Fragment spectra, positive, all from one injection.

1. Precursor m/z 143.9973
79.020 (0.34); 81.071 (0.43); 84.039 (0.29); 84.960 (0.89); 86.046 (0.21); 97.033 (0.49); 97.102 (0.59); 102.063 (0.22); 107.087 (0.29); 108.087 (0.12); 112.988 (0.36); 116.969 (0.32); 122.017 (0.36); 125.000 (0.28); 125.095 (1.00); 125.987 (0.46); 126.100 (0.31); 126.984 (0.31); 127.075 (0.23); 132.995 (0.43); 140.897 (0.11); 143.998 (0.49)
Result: Losses from the precursor: H2O to 125.987. No confident formula. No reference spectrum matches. tR 1.6 min.

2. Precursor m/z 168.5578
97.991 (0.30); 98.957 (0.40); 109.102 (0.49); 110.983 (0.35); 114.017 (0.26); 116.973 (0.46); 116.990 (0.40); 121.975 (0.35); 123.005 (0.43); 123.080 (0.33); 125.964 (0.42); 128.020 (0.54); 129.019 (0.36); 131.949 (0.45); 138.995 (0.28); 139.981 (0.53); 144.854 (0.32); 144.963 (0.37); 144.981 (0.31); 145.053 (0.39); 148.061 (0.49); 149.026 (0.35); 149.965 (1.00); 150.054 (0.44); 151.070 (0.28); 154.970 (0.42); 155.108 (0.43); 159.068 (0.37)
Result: No confident formula. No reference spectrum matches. tR 1.3 min.

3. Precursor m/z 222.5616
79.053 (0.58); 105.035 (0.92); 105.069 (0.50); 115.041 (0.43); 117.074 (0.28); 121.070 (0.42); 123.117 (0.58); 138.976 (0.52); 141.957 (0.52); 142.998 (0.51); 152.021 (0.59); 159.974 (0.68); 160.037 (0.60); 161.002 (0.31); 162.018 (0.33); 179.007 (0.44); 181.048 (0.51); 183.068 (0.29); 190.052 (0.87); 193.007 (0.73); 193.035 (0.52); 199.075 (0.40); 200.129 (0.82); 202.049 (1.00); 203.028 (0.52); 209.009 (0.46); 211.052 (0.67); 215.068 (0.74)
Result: No confident formula. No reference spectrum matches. tR 2.3 min.

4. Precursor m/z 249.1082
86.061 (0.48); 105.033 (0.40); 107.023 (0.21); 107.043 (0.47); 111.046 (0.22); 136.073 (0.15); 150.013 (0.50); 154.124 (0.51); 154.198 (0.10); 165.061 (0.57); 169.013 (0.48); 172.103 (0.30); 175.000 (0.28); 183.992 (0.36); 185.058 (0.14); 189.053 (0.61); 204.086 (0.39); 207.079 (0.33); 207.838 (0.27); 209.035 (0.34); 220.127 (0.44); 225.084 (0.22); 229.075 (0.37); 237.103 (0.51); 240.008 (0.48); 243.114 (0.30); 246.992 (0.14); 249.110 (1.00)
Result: Ion formula probably C12H18NaO4+. Another ion of the same compound would help confirm this. Some main peaks are unassigned, so the spectrum may be mixed. tR 3.8 min.

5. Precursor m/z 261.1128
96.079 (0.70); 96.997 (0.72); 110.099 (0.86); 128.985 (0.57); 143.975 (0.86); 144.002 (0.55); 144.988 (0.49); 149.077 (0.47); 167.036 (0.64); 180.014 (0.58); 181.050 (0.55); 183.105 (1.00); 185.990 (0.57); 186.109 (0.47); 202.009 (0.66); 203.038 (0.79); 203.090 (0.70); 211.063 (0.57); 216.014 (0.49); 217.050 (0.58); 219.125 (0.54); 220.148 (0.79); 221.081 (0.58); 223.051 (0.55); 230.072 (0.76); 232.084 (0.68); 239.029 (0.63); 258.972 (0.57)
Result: Ion formula probably C13H18NaO4+. Another ion of the same compound would help confirm this. tR 2.0 min.

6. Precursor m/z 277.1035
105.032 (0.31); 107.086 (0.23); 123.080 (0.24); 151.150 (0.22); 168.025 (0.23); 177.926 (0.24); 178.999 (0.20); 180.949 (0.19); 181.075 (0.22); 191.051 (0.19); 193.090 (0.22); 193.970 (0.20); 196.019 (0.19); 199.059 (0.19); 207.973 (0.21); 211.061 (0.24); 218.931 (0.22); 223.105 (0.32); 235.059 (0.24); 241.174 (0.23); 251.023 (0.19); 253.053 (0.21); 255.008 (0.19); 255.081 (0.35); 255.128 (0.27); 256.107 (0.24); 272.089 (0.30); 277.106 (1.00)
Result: Ion formula probably C13H18NaO5+. Another ion of the same compound would help confirm this. Some main peaks are unassigned, so the spectrum may be mixed. tR 3.5 min.

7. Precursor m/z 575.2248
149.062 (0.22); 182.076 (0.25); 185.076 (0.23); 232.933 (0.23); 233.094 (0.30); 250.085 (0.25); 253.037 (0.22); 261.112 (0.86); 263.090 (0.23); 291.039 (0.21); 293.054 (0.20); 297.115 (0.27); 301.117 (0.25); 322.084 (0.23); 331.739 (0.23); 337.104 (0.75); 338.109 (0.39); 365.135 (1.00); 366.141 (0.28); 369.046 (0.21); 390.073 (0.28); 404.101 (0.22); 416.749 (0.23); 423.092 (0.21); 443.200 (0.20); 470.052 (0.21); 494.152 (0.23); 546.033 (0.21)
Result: Formula candidates: C28H35N2O11+ 0.10. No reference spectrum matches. tR 2.3 min.

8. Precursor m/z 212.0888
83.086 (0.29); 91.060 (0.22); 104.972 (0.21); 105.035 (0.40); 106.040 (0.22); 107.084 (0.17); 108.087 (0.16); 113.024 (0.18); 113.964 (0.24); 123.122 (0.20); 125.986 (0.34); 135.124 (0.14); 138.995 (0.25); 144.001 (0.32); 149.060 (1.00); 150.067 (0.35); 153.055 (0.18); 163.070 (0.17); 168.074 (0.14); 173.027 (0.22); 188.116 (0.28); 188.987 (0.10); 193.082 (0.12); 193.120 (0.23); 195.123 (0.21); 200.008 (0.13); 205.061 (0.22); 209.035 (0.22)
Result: Ion formula probably C8H15NNaO4+. Another ion of the same compound would help confirm this. Some main peaks are unassigned, so the spectrum may be mixed. tR 1.9 min.

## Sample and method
Organism or sample type: Homo sapiens
Instrument: maXis (Bruker Daltonics maXis series)
Study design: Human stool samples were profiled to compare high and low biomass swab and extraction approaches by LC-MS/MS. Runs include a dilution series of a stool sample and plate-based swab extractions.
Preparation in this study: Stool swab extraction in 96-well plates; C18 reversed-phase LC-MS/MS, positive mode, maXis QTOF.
Material: human stool
Study: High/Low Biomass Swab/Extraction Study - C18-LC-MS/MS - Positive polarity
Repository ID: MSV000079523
